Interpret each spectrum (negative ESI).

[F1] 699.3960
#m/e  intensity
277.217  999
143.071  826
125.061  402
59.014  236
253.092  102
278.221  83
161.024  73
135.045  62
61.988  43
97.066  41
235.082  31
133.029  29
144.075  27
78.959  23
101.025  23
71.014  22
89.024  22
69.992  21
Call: Fragments with one fitting formula: 143.071 C7H11O3-, 125.061 C7H9O2-, 59.014 C2H3O2-. Collision energy 27.5.

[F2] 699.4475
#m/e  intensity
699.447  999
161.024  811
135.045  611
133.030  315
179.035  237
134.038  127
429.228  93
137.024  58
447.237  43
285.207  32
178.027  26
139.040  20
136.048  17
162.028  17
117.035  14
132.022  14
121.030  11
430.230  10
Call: Likely formula C41H64O9 ([M-H]-, ion C41H63O9-). Collision energy 27.5.
Peaks: 133.030: C8H5O2- | 134.038: C8H6O2-• | 135.045: C8H7O2- | 137.024: C7H5O3- | 161.024: C9H5O3- | 179.035: C9H7O4- | 699.447: C41H63O9- precursor

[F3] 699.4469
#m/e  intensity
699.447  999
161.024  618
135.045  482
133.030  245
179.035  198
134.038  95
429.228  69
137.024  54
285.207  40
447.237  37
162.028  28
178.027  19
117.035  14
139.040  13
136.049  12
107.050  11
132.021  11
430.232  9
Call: Likely formula C41H64O9 ([M-H]-, ion C41H63O9-). Collision energy 27.5.
Peaks: 133.030: C8H5O2- | 134.038: C8H6O2-• | 135.045: C8H7O2- | 137.024: C7H5O3- | 161.024: C9H5O3- | 179.035: C9H7O4- | 285.207: C16H29O4- | 429.228: C25H33O6- | 699.447: C41H63O9- precursor

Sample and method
Source given for the study: Adiantum capillus-veneris
Acquired on: Q Exactive
Dataset: Reference metabolome of Adiantum capillus-veneris, several tissues, redundant spectra removed
